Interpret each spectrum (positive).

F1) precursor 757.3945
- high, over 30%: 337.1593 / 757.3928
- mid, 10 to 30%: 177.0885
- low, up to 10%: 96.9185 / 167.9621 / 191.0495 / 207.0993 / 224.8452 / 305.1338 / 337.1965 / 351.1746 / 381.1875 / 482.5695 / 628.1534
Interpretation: Candidate ion formulas, none certain: C43H58NaO10+ (74% of fragment height). Retention 6.1 min.

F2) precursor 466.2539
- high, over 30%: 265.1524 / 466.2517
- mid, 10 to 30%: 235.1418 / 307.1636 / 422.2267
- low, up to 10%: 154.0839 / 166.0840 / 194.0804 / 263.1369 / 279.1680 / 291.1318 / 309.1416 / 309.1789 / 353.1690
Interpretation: Likely formula C21H37N3O7 ([M+Na]+, ion C21H37N3NaO7+). Retention 5.2 min.
Peaks: 466.2517: C21H37N3NaO7+ precursor; 422.2267: C19H33N3NaO6+ (loss of C2H4O); 353.1690: C15H26N2NaO6+; 309.1789: C14H26N2NaO4+; 309.1416: C13H22N2NaO5+; 307.1636: C14H24N2NaO4+; 291.1318: C13H20N2NaO4+; 279.1680: C13H24N2NaO3+; 265.1524: C12H22N2NaO3+; 263.1369: C12H20N2NaO3+; 235.1418: C11H20N2NaO2+; 166.0840: C7H13NNaO2+; 154.0839: C6H13NNaO2+

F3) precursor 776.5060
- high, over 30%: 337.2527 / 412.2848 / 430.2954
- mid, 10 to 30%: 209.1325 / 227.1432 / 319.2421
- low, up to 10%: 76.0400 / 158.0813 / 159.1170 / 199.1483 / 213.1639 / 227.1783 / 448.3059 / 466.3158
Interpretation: Small ions: 158.0813 C7H12NO3+, 76.0400 C2H6NO2+. Retention 5.4 min.

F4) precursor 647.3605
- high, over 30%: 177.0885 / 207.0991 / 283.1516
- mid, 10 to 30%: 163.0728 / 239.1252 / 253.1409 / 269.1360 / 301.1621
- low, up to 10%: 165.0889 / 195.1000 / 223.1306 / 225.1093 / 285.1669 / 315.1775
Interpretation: Tentative composition C24H47N12O9+. Retention 5.6 min.
Structure candidates for C24H46N12O9 [M+H]+, most likely first: COCN(COC)c1nc(NCOCNc2nc(N(COC)COC)nc(N(COC)COC)n2)nc(N(COC)COC)n1 0.33; not listed 0.67
Peaks: 207.0991: C8H11N6O+; 177.0885: C7H9N6+; 163.0728: C6H7N6+

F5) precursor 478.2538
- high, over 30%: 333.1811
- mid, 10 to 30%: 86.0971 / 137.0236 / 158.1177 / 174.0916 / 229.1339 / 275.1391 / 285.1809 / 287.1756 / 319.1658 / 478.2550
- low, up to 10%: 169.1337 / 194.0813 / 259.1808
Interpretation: Tentative composition C24H36N3O7+. Retention 5.3 min.
Peaks: 478.2550: C24H36N3O7+ precursor; 333.1811: C18H25N2O4+; 319.1658: C17H23N2O4+; 287.1756: C17H23N2O2+; 285.1809: C14H25N2O4+; 275.1391: C15H19N2O3+; 259.1808: C16H23N2O+; 229.1339: C14H17N2O+; 194.0813: C10H12NO3+; 174.0916: C11H12NO+; 169.1337: C9H17N2O+; 158.1177: C8H16NO2+; 137.0236: C7H5O3+; 86.0971: C5H12N+

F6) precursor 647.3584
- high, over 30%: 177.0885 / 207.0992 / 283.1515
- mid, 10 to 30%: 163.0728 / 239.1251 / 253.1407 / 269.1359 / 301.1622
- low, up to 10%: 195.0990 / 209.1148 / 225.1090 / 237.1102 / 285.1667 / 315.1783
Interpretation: Tentative composition C24H47N12O9+. Retention 5.6 min.
Structure candidates for C24H46N12O9 [M+H]+, most likely first: COCN(COC)c1nc(NCOCNc2nc(N(COC)COC)nc(N(COC)COC)n2)nc(N(COC)COC)n1 0.33; not listed 0.67
Peaks: 207.0992: C8H11N6O+; 177.0885: C7H9N6+; 163.0728: C6H7N6+

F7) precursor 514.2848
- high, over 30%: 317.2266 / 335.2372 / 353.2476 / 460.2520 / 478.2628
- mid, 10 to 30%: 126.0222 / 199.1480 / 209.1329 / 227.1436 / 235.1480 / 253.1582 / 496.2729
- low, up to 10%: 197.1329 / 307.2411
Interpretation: Tentatively 7-oxo-taurodeoxycholate, CC(CCC(=O)NCCS(=O)(=O)O)C1CCC2C3C(=O)CC4CC(O)CCC4(C)C3CC(O)C12C (C26H43NO7S, [M+H]+). Class: Steroids and steroid derivatives. Retention 5.6 min.
Structure candidates for C26H43NO7S [M+H]+, most likely first: 7-oxo-taurodeoxycholate, CC(CCC(=O)NCCS(=O)(=O)O)C1CCC2C3C(=O)CC4CC(O)CCC4(C)C3CC(O)C12C 0.53; not listed 0.47
Peaks: 496.2729: C26H42NO6S+ (loss of H2O); 478.2628: C26H40NO5S+ (loss of 2 H2O); 460.2520: C26H38NO4S+ (loss of 3 H2O); 353.2476: C24H33O2+; 335.2372: C24H31O+; 317.2266: C24H29+; 307.2411: C23H31+; 253.1582: C18H21O+; 235.1480: C18H19+; 227.1436: C16H19O+; 209.1329: C16H17+; 199.1480: C15H19+; 197.1329: C15H17+; 126.0222: C2H8NO3S+

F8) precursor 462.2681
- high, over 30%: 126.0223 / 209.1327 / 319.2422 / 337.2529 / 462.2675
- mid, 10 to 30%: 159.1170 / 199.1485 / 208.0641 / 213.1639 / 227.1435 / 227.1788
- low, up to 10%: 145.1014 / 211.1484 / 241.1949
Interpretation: Tentative composition C26H40NO4S+. Retention 6.0 min.
Peaks: 462.2675: C26H40NO4S+ precursor; 337.2529: C24H33O+; 319.2422: C24H31+; 241.1949: C18H25+; 227.1788: C17H23+; 227.1435: C16H19O+; 213.1639: C16H21+; 211.1484: C16H19+; 209.1327: C16H17+; 208.0641: C7H14NO4S+; 199.1485: C15H19+; 159.1170: C12H15+; 145.1014: C11H13+; 126.0223: C2H8NO3S+

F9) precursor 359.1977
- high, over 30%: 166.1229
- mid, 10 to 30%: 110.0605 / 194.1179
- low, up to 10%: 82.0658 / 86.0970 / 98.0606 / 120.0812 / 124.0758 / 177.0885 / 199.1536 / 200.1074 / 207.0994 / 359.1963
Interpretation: Candidate ion formulas, none certain: C20H27N2O4+ (86% of fragment height). If right, neutral C20H26N2O4, [M+H]+. Under C20H27N2O4+: main product ions: 200.1074 C13H14NO+, 194.1179 C11H16NO2+, 166.1229 C10H16NO+, 110.0605 C6H8NO+. Retention 5.5 min.

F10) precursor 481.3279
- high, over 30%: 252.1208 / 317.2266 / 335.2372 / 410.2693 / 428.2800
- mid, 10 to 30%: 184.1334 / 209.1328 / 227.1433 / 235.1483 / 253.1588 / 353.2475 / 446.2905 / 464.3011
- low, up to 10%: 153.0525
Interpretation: Tentatively 7-oxo-glycodeoxycholate, CC(CCC(=O)NCC(=O)O)C1CCC2C3C(=O)CC4CC(O)CCC4(C)C3CC(O)C12C (C26H41NO6, [M+NH4]+). Class: Steroids and steroid derivatives. Retention 5.3 min.
Structure candidates for C26H41NO6 [M+NH4]+, most likely first: 7-oxo-glycodeoxycholate, CC(CCC(=O)NCC(=O)O)C1CCC2C3C(=O)CC4CC(O)CCC4(C)C3CC(O)C12C 0.58; not listed 0.42
Peaks: 464.3011: C26H42NO6+ (loss of NH3); 446.2905: C26H40NO5+ (loss of H2O + NH3); 428.2800: C26H38NO4+ (loss of 2 H2O + NH3); 410.2693: C26H36NO3+ (loss of H9NO3); 353.2475: C24H33O2+; 335.2372: C24H31O+; 317.2266: C24H29+; 253.1588: C18H21O+; 235.1483: C18H19+; 227.1433: C16H19O+; 209.1328: C16H17+; 184.1334: C10H18NO2+

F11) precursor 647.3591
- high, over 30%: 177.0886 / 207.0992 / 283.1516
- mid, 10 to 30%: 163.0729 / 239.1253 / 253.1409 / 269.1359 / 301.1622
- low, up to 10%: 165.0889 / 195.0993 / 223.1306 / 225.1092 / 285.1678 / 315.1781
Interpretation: Tentative composition C24H47N12O9+. Retention 5.6 min.
Structure candidates for C24H46N12O9 [M+H]+, most likely first: COCN(COC)c1nc(NCOCNc2nc(N(COC)COC)nc(N(COC)COC)n2)nc(N(COC)COC)n1 0.33; not listed 0.67
Peaks: 207.0992: C8H11N6O+; 177.0886: C7H9N6+; 163.0729: C6H7N6+

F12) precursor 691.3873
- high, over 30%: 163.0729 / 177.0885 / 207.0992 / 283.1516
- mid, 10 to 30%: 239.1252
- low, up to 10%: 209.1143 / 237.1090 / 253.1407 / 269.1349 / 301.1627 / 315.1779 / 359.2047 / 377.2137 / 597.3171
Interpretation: Not annotated. Retention 6.0 min.

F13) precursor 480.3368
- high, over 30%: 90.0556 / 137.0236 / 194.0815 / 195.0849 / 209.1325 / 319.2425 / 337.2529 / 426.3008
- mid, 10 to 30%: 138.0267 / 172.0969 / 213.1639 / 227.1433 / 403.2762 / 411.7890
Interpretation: Small ions: 90.0556 C3H8NO2+. Retention 5.7 min.

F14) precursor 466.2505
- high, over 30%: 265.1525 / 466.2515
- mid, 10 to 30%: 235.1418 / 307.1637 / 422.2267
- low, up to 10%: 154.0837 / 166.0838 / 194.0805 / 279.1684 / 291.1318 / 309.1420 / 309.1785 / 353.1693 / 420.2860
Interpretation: Likely formula C21H37N3O7 ([M+Na]+, ion C21H37N3NaO7+). A better scan would help confirm this. Retention 5.2 min.
Peaks: 466.2515: C21H37N3NaO7+ precursor; 422.2267: C19H33N3NaO6+ (loss of C2H4O); 353.1693: C15H26N2NaO6+; 309.1785: C14H26N2NaO4+; 309.1420: C13H22N2NaO5+; 307.1637: C14H24N2NaO4+; 291.1318: C13H20N2NaO4+; 279.1684: C13H24N2NaO3+; 265.1525: C12H22N2NaO3+; 235.1418: C11H20N2NaO2+; 194.0805: C10H12NO3+; 166.0838: C7H13NNaO2+; 154.0837: C6H13NNaO2+

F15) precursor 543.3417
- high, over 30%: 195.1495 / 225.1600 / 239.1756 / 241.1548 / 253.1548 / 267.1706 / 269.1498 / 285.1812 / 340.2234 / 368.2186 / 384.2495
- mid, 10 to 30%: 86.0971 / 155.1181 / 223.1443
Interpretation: Tentative composition C26H47N4O8+. Retention 5.4 min.
Peaks: 384.2495: C19H34N3O5+; 368.2186: C18H30N3O5+; 340.2234: C17H30N3O4+; 285.1812: C14H25N2O4+; 269.1498: C13H21N2O4+; 267.1706: C14H23N2O3+; 253.1548: C13H21N2O3+; 241.1548: C12H21N2O3+; 239.1756: C13H23N2O2+; 225.1600: C12H21N2O2+; 223.1443: C12H19N2O2+; 195.1495: C11H19N2O+; 155.1181: C8H15N2O+; 86.0971: C5H12N+

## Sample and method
Organism: Alteromonas
MS platform: Q Exactive
Run details: medium: iron-free medium; genotype: wild type; extract: PPL SPE, acidified to pH 2
Study: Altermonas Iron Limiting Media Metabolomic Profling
